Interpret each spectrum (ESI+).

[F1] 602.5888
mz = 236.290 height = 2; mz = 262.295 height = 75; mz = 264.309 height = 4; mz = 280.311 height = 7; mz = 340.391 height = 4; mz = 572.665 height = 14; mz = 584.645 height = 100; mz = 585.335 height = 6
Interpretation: The ion is C40H76NO2+. A better scan would help confirm this. Some main peaks are unassigned, so the spectrum may be mixed. It comes off at 1422 s.

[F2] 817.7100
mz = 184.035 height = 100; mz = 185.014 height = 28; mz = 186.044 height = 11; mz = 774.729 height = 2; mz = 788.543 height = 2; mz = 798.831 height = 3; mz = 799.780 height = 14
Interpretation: Ion formula probably C47H96N2O6P+. What was isolated is the M+2 isotope of that ion. It comes off at 1411 s.

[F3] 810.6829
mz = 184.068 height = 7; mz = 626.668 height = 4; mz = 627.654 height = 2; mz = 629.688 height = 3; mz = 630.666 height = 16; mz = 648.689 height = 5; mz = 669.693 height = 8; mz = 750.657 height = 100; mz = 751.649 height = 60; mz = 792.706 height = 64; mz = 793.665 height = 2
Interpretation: Ion formula probably C48H92NO8+. A better scan would help confirm this. It comes off at 1409 s.

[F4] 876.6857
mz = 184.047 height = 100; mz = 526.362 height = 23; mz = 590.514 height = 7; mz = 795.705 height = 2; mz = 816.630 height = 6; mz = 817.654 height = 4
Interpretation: Ion formula probably C52H95NO7P+. A better scan would help confirm this. Some main peaks are unassigned, so the spectrum may be mixed. It comes off at 1421 s.

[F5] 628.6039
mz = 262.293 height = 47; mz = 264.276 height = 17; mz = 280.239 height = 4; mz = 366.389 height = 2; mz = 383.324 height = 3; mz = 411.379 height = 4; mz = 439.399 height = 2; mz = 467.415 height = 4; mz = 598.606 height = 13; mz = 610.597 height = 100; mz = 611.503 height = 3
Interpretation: Reads as inorganic or metal-containing ion. A better scan would help confirm this. It comes off at 1418 s.

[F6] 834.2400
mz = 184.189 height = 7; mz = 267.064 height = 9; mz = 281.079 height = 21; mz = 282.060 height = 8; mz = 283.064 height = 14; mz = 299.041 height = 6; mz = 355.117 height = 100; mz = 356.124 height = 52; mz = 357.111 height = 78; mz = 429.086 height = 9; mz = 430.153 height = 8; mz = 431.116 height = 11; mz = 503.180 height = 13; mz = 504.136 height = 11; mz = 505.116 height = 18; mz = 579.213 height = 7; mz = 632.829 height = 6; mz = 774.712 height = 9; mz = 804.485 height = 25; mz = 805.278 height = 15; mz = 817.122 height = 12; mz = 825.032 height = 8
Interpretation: Reads as siloxane background ion. A better scan would help confirm this. It comes off at 1414 s.

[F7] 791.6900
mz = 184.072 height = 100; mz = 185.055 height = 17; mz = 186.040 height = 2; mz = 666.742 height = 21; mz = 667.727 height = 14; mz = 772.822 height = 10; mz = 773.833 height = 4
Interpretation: Ion formula probably C45H94N2O6P+. What was isolated is the M+2 isotope of that ion. It comes off at 1415 s.

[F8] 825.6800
mz = 146.982 height = 19 ann = C2H5NaO4P+; mz = 184.074 height = 2; mz = 601.614 height = 2; mz = 602.617 height = 3; mz = 619.623 height = 2; mz = 620.626 height = 3; mz = 640.603 height = 18; mz = 641.606 height = 86; mz = 642.609 height = 100; mz = 764.597 height = 2; mz = 765.599 height = 35; mz = 766.601 height = 54; mz = 825.682 height = 5 ann = C46H95N2NaO6P+ precursor
Interpretation: A weak lead: SM 41:0;O2, C46H95N2O6P, [M+Na]+. It comes off at 1426 s.

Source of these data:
Species: Homo sapiens
Acquired on: LTQ Velos ETD
Method: LC-MS/MS lipidomics, positive mode
Material: blood plasma
Dataset: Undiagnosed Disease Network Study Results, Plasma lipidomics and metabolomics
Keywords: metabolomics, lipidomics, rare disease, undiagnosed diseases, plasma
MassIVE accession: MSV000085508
